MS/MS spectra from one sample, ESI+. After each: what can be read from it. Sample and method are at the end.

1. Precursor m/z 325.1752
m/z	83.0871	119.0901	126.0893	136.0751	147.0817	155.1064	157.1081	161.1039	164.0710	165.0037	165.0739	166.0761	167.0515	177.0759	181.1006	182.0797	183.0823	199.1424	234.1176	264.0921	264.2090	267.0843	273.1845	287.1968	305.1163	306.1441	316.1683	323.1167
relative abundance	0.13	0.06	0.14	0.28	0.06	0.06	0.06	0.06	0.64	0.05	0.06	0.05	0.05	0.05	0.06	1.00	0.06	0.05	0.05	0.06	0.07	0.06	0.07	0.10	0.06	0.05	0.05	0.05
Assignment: C16H25N2O5+; most likely C16H24N2O5 as [M+H]+. No structure assigned. This scan alone may not settle the call. (p = 0.74). Retention 2.8 min.
Peak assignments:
136.0751 C8H10NO+
155.1064 C9H15O2+
164.0710 C9H10NO2+
177.0759 C7H13O5+
181.1006 C14H13+
182.0797 C9H12NO3+

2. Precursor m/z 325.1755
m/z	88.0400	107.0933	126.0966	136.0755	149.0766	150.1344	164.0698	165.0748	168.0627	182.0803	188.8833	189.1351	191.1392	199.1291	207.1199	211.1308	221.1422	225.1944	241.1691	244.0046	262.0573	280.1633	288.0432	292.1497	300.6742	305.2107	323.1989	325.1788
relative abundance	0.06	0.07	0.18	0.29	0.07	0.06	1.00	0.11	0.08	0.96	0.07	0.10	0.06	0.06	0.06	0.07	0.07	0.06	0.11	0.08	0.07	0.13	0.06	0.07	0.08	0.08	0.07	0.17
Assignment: C16H25N2O5+; most likely C16H24N2O5 as [M+H]+. No structure assigned. (p = 0.80). Retention 2.8 min.
Peak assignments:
88.0400 C3H6NO2+
136.0755 C8H10NO+
164.0698 C9H10NO2+
182.0803 C9H12NO3+
191.1392 C8H19N2O3+
225.1944 C13H25N2O+ (loss of C3O4)

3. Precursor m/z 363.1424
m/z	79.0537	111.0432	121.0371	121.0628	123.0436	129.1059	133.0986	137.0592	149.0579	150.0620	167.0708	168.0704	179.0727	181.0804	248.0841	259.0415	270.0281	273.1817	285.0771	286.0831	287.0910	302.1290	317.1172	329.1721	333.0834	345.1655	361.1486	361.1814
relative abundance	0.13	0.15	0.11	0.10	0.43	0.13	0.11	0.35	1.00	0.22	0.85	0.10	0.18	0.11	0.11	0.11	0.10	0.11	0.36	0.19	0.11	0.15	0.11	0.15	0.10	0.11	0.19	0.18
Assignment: Tentative composition C19H23O7+. Much of the strong signal is not assigned to this ion. Retention 2.9 min.

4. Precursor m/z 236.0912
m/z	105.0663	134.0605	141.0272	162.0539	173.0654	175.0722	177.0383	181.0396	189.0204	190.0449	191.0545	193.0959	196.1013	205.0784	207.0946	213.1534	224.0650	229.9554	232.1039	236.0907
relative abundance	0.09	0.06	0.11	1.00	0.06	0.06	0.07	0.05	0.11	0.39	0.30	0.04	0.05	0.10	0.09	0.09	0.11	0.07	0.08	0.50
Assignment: Tentative composition C12H14NO4+. Retention 2.9 min.

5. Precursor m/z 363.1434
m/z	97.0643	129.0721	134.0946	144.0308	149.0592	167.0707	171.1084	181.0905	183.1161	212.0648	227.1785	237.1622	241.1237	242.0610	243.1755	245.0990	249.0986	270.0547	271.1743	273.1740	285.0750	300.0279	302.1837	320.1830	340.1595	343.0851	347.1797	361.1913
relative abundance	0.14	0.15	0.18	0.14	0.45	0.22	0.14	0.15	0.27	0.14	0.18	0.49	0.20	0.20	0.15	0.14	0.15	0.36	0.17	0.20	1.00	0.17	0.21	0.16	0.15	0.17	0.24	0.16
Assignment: Tentative composition C19H23O7+. Retention 2.9 min.

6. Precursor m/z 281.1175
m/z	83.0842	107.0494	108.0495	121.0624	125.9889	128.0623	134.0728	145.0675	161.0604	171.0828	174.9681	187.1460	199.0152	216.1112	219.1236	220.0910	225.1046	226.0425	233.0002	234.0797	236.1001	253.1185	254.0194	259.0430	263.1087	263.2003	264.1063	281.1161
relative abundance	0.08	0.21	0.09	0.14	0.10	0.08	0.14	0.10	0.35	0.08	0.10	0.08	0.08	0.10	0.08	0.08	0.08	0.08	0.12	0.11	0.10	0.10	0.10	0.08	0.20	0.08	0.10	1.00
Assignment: Tentative composition C18H17O3+. This scan alone may not settle the call. Retention 2.9 min.

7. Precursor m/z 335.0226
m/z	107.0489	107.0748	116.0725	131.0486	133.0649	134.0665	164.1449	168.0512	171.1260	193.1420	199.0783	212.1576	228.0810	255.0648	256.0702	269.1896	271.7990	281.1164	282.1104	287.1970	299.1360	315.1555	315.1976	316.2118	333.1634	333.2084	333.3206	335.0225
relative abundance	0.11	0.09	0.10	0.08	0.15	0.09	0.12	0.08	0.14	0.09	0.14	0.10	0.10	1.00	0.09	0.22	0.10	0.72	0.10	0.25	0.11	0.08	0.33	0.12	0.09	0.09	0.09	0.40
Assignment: Mass differences fit SO3 to 255.0648. Small ions: 107.0489 C7H7O+. No formula scored well. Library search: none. Retention 2.9 min.

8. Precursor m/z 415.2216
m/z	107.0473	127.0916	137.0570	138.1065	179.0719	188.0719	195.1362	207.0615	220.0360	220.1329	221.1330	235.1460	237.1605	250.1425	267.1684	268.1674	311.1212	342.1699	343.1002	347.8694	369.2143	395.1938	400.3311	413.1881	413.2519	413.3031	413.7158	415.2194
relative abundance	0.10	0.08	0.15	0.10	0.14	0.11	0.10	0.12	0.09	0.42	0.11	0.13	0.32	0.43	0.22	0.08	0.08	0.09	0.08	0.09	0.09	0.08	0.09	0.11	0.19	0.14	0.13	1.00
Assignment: Mass differences fit CH2O2 to 369.2143. No formula scored well. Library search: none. Retention 3.0 min.

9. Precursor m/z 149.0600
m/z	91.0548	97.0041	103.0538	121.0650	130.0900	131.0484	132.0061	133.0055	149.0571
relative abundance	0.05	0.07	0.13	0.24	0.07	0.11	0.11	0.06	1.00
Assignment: Mass differences fit H2O to 131.0484, CO to 121.0650, CH2O2 to 103.0538. Tentative formulas, best first: C9H9O2+ 0.91. Assuming C9H9O2+: fragments: 131.0484 C9H7O+, 121.0650 C8H9O+, 103.0538 C8H7+, 91.0548 C7H7+. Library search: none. Retention 3.0 min.

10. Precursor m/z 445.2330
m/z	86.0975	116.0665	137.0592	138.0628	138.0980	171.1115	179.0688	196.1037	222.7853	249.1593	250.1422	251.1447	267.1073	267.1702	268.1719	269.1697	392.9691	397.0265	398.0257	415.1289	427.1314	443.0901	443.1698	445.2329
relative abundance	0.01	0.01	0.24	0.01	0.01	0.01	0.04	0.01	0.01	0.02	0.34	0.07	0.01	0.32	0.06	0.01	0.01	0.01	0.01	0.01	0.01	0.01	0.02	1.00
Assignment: [M+H]+ of C24H32N2O6; best candidate, uncertain: JBIR-94, COc1cc(CCC(=O)NCCCCNC(=O)CCc2ccc(O)c(OC)c2)ccc1O. Class: Phenols. (p = 0.65). Retention 3.1 min.
Candidates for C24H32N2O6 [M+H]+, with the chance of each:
0.65 JBIR-94, COc1cc(CCC(=O)NCCCCNC(=O)CCc2ccc(O)c(OC)c2)ccc1O
0.35 other
Peak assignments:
137.0592 C8H9O2+
249.1593 C14H21N2O2+
250.1422 C14H20NO3+
267.1702 C14H23N2O3+
445.2329 C24H33N2O6+ precursor

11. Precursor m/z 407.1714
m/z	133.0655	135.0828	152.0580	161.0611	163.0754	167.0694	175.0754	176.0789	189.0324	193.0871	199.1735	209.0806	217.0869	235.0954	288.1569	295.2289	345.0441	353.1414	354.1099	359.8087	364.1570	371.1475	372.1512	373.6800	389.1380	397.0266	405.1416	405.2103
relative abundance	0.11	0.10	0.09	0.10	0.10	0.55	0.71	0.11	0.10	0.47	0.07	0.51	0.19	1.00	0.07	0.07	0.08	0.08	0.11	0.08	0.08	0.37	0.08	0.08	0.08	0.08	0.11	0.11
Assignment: C21H27O8+; most likely C21H26O8 as [M+H]+. No structure assigned. (p = 0.88). Retention 3.1 min.
Peak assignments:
163.0754 C10H11O2+
167.0694 C9H11O3+
175.0754 C11H11O2+
209.0806 C11H13O4+
235.0954 C13H15O4+
371.1475 C21H23O6+ (loss of 2 H2O)

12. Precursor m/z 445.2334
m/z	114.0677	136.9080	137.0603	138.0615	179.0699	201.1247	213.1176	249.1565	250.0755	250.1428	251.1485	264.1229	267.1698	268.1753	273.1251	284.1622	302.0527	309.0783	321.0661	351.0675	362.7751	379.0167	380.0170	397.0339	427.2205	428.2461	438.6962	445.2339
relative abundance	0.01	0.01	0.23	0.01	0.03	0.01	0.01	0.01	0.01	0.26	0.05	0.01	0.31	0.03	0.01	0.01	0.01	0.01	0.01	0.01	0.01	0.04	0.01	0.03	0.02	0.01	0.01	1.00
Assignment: [M+H]+ of C24H32N2O6; best candidate, uncertain: JBIR-94, COc1cc(CCC(=O)NCCCCNC(=O)CCc2ccc(O)c(OC)c2)ccc1O. (p = 0.64). Retention 3.1 min.
Candidates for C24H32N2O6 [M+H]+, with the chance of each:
0.64 JBIR-94, COc1cc(CCC(=O)NCCCCNC(=O)CCc2ccc(O)c(OC)c2)ccc1O
0.36 other
Peak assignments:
137.0603 C8H9O2+
179.0699 C10H11O3+
250.1428 C14H20NO3+
267.1698 C14H23N2O3+
427.2205 C24H31N2O5+ (loss of H2O)
445.2339 C24H33N2O6+ precursor

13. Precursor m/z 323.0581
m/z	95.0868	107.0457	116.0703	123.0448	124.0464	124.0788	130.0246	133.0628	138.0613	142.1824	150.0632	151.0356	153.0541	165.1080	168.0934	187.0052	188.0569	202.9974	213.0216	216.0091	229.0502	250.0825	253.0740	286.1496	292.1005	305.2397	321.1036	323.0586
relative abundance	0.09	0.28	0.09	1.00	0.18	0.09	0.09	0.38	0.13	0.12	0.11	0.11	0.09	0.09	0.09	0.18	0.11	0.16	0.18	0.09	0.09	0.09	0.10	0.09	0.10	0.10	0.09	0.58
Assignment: Composition C15H15O6S+; not identified further. This scan alone may not settle the call. Retention 3.1 min.

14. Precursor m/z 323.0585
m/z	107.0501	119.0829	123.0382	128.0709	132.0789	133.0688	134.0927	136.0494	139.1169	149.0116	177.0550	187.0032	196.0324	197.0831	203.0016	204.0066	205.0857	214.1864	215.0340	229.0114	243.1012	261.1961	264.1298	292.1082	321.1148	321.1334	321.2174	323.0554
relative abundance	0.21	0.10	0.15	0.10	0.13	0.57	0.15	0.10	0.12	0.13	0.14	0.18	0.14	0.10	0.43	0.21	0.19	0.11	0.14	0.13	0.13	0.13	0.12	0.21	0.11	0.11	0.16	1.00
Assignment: Mass differences fit SO3 to 243.1012. No formula scored well. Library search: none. Retention 3.1 min.

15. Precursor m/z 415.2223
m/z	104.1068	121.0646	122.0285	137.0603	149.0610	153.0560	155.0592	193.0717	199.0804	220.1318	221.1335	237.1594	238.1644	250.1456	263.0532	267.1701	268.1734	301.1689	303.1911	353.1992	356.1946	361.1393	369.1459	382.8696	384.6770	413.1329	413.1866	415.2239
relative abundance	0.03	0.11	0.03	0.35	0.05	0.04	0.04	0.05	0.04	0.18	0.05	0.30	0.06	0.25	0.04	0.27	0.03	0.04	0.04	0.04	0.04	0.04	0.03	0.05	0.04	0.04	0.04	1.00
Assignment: Small ions: 121.0646 C8H9O+, 104.1068 C5H14NO+. No formula scored well. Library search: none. Retention 3.2 min.

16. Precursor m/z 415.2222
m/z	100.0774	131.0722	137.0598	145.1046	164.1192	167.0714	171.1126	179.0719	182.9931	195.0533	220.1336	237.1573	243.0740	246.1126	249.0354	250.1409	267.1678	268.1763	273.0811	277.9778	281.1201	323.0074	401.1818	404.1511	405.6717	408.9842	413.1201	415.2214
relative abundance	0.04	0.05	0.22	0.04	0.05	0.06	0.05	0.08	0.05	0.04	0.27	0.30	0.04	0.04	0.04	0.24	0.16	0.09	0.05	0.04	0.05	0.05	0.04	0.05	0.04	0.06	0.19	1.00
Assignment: Small ions: 171.1126 C8H15N2O2+, 137.0598 C8H9O2+. No formula scored well. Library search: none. Retention 3.2 min.

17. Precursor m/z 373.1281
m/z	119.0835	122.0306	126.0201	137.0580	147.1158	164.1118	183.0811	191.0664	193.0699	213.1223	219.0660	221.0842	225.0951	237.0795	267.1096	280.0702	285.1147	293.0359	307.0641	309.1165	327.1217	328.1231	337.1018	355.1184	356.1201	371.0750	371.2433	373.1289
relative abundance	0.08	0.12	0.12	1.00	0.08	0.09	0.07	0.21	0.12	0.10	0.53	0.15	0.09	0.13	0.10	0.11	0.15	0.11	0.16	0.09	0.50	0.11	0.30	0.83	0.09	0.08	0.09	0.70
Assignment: Composition C20H21O7+; not identified further. This scan alone may not settle the call. Retention 3.2 min.

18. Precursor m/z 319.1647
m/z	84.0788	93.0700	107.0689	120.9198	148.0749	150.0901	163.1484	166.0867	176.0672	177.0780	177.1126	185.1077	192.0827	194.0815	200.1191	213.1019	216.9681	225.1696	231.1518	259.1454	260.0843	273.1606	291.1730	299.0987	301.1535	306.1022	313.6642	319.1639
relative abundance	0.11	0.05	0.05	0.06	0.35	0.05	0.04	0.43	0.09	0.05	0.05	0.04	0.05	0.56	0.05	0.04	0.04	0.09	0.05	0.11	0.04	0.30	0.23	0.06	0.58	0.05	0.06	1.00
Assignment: C17H23N2O4+; most likely C17H22N2O4 as [M+H]+. No structure assigned. (p = 0.82). Retention 3.3 min.
Candidates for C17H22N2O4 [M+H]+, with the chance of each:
0.14 CCc1c(Cc2[nH]c(C(=O)O)c(C)c2CC)[nH]c(C(=O)O)c1C
0.86 other
Peak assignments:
93.0700 C7H9+
148.0749 C9H10NO+
150.0901 C9H12NO+
163.1484 C12H19+
166.0867 C9H12NO2+
185.1077 C12H13N2+
194.0815 C10H12NO3+
213.1019 C13H13N2O+
301.1535 C17H21N2O3+ (loss of H2O)
319.1639 C17H23N2O4+ precursor

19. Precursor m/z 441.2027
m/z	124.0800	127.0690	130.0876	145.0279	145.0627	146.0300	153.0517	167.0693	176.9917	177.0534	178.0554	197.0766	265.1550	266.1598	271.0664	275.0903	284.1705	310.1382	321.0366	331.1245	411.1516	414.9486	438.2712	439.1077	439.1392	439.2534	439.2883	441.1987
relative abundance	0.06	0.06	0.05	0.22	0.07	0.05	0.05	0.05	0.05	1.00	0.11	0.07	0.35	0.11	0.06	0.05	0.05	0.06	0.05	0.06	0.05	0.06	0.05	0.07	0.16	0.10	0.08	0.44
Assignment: Likely Diferuloyl putrescine, COc1cc(C=CC(=O)NCCCCNC(=O)C=Cc2ccc(O)c(OC)c2)ccc1O or a close isomer (C24H28N2O6, [M+H]+). Class: Cinnamic acids and derivatives. (p = 0.75). Retention 3.3 min.
Candidates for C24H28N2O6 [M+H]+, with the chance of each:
0.43 Diferuloyl putrescine, COc1cc(C=CC(=O)NCCCCNC(=O)C=Cc2ccc(O)c(OC)c2)ccc1O
0.08 COc1ccc(C=CC(=O)NCCCCNC(=O)C=Cc2ccc(OC)c(O)c2)cc1O
0.49 other
Peak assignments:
145.0279 C9H5O2+
167.0693 C9H11O3+
177.0534 C10H9O3+
197.0766 C5H13N2O6+
265.1550 C14H21N2O3+
275.0903 C15H15O5+
441.1987 C24H29N2O6+ precursor

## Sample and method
Organism or sample type: Mus musculus
Instrument: Bruker impact HD (Q-TOF)
Material: feces
Time: embryonic day 17.5
Dataset: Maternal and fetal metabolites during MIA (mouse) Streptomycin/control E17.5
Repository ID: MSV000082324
